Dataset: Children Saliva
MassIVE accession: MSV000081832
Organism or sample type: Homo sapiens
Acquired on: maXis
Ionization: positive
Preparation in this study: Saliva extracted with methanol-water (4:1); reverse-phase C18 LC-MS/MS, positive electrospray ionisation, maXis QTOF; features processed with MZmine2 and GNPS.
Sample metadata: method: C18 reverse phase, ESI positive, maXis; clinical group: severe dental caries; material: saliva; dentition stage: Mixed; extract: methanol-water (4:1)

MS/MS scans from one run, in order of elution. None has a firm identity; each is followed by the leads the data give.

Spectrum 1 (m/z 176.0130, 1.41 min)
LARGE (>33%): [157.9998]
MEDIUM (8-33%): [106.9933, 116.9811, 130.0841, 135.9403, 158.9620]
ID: Reads as iron adduct ion (FeC5H12O3+). This scan alone may not settle the call. Estimated probability 0.71.

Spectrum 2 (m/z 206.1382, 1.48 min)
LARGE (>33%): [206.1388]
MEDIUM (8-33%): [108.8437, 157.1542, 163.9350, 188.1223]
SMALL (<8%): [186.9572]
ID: Ion formula C9H20NO4+; adduct and structure open. This scan alone may not settle the call.

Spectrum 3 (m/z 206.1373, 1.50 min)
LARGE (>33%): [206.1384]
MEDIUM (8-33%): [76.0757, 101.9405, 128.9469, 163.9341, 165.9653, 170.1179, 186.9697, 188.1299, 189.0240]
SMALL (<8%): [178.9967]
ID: Tentative composition C9H20NO4+. This scan alone may not settle the call.

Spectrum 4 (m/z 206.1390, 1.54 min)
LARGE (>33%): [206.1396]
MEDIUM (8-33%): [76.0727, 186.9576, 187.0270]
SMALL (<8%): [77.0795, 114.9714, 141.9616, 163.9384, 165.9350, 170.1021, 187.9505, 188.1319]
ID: Tentative composition C9H20NO4+.

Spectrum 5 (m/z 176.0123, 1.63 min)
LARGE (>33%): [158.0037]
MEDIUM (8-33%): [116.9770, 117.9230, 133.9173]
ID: Reads as iron adduct ion (FeC5H12O3+). This scan alone may not settle the call. Estimated probability 0.53.

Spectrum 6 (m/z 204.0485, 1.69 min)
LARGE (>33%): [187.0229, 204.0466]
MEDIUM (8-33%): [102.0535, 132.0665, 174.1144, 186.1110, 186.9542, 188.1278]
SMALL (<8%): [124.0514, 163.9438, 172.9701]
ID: Candidate ion formulas, none certain: C8H11FNO2S+ (31% of fragment height). Top candidate: [M+H]+ of C8H10FNO2S.

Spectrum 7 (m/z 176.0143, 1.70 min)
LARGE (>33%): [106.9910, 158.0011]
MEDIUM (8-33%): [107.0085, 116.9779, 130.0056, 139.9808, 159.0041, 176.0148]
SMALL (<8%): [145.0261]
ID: Reads as iron adduct ion (FeC5H12O3+). This scan alone may not settle the call. Estimated probability 0.68.

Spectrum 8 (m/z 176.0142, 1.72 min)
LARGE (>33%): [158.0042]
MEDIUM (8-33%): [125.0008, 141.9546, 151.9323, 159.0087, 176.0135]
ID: Reads as iron adduct ion (FeC5H12O3+). This scan alone may not settle the call. Estimated probability 0.56.
